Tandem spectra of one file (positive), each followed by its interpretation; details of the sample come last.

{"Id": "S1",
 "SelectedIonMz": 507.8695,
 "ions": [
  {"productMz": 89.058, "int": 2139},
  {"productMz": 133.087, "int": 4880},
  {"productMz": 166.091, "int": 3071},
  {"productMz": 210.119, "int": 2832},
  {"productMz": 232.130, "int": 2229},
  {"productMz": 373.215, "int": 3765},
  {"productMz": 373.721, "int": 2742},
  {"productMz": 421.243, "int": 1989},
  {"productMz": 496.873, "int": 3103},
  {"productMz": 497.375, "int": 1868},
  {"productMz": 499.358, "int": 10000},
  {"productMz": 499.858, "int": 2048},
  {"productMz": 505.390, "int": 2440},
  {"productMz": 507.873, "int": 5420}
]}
Unknown. Retention 664 s.

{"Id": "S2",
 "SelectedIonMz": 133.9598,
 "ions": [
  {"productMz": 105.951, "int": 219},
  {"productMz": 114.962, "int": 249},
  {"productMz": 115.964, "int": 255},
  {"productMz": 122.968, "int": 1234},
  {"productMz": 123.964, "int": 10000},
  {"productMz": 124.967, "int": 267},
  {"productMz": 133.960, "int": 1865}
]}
Likely inorganic or metal-containing ion. Retention 666 s.

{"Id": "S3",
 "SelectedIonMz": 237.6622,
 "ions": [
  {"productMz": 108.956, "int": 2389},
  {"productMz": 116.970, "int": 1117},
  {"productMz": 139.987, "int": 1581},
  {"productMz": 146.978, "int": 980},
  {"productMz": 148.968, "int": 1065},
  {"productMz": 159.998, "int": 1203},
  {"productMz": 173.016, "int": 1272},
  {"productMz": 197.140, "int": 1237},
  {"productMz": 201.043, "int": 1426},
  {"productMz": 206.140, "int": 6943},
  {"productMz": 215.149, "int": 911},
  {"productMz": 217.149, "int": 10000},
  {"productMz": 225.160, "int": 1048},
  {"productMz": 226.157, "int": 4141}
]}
Not annotated. Retention 673 s.

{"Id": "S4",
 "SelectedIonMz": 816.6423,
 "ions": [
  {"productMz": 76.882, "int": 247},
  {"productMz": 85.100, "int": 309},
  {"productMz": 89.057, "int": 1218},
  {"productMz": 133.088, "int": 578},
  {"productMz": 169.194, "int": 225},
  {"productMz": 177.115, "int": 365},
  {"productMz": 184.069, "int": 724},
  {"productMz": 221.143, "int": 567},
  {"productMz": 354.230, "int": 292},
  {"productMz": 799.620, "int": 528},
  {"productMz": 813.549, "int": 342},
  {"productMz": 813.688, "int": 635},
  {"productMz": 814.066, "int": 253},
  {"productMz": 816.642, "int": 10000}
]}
Neutral losses: NH3 to 799.620. Fragments: 799.620 C42H87O13+, 354.230 C19H32NO5+, 85.100 C6H13+. Best ion formula, uncertain: C42H90NO13+. Retention 676 s.

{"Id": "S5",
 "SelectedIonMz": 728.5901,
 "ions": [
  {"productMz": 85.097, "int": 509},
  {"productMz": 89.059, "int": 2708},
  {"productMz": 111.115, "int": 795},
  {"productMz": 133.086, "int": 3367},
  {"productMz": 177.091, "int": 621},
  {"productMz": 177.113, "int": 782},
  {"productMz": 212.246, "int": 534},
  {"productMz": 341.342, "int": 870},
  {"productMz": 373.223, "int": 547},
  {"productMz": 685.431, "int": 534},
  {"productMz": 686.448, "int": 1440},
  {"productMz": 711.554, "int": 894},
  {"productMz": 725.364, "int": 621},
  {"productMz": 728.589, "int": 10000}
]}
Main product ions: 711.554 C38H79O11+, 341.342 C22H45O2+. C38H82NO11+; most likely C38H78O11 as [M+NH4]+. No structure assigned. Retention 682 s.
Chance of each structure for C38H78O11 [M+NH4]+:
- CCCCCCCCCCCCCCCCCCOCCOCCOCCOCCOCCOCCOCCOCCOCCOCCO (0.38)
- none of these (0.62)

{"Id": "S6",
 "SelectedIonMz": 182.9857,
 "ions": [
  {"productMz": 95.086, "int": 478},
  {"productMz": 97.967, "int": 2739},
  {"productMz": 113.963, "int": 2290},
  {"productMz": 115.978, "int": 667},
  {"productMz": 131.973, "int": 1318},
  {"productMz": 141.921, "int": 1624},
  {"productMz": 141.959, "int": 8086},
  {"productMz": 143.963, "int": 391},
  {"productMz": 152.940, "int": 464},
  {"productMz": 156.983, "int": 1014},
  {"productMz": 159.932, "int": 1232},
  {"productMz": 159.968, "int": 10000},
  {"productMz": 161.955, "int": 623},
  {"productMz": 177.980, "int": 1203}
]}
Likely inorganic or metal-containing ion. Retention 683 s.

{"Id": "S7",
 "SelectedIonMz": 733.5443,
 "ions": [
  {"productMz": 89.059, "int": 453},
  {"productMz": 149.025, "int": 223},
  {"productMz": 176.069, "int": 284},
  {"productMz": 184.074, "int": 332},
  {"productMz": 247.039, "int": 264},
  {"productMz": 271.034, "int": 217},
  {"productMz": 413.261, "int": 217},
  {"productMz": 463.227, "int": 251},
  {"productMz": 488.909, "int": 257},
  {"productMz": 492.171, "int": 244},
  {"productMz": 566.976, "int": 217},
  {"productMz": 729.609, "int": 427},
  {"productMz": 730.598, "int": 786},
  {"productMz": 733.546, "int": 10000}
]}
Not annotated. Retention 683 s.

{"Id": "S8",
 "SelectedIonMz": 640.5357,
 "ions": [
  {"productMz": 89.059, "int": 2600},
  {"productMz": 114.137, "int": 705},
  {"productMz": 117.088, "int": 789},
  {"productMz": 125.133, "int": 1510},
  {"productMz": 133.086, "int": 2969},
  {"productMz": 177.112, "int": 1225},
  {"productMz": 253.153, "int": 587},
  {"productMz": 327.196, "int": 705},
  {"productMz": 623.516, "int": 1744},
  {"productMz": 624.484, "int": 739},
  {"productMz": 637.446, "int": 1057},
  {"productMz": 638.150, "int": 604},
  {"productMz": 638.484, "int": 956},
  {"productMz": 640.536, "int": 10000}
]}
Best ion formula, uncertain: C34H74NO9+. Retention 688 s.

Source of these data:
Instrument: maXis
Run type: blank
Title: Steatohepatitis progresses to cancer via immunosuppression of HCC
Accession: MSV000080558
